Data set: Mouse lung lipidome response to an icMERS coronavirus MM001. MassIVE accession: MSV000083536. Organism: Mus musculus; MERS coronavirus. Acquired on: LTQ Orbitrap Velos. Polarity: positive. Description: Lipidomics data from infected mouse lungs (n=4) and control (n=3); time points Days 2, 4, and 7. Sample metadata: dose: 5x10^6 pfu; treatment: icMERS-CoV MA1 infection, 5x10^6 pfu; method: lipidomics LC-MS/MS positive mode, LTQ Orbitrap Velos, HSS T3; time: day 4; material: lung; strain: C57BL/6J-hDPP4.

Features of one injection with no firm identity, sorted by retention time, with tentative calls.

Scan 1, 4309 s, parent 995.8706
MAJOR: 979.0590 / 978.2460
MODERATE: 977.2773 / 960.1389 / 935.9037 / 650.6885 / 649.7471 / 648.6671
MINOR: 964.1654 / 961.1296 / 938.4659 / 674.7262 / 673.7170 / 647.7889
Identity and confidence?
Tentative composition C63H115N2O6+. Another ion of the same compound would help confirm this.

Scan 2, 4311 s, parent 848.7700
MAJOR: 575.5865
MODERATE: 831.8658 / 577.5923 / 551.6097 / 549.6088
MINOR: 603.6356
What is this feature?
Tentative composition C53H102NO6+. A better scan would help confirm this.

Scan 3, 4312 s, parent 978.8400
MAJOR: 633.7291 [C45H93+]
MODERATE: 962.0046 / 677.7123 [C46H93O2+]
MINOR: 679.7238 / 657.7038 / 651.7445 / 649.6859 [C44H89O2+] / 631.7484 / 608.8134 / 311.2892
What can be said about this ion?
Tentative composition C63H112NO6+.

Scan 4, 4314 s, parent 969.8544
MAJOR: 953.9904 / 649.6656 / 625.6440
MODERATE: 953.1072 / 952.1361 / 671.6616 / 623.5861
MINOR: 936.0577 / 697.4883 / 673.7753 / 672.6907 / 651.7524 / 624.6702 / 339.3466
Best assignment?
Tentative composition C61H113N2O6+. Another ion of the same compound would help confirm this.

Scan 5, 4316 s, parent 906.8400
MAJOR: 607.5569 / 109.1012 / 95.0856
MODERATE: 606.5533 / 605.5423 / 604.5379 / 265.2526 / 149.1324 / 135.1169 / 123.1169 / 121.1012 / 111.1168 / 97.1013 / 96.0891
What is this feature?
Low-mass fragments fit 149.1324 C11H17+, 135.1169 C10H15+, 123.1169 C9H15+, 121.1012 C9H13+, 111.1168 C8H15+, 109.1012 C8H13+, 97.1013 C7H13+, 95.0856 C7H11+. No confident formula. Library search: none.

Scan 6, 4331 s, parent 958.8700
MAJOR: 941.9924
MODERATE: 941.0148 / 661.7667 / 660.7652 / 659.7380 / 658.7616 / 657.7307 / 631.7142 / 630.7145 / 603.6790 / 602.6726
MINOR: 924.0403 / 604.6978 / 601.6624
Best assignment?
Tentative composition C61H114NO6+. What was isolated is the M+2 isotope of that ion.

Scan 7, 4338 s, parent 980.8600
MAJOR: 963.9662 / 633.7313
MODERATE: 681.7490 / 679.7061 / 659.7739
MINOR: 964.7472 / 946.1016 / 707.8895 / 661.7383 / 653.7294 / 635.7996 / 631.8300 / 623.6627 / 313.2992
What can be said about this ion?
Tentative composition C63H114NO6+.

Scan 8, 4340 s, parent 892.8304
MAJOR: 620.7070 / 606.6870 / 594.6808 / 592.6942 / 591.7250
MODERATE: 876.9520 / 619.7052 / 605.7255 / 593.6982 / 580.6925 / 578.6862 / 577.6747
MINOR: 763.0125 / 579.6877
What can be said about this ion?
Tentative composition C56H110NO6+.
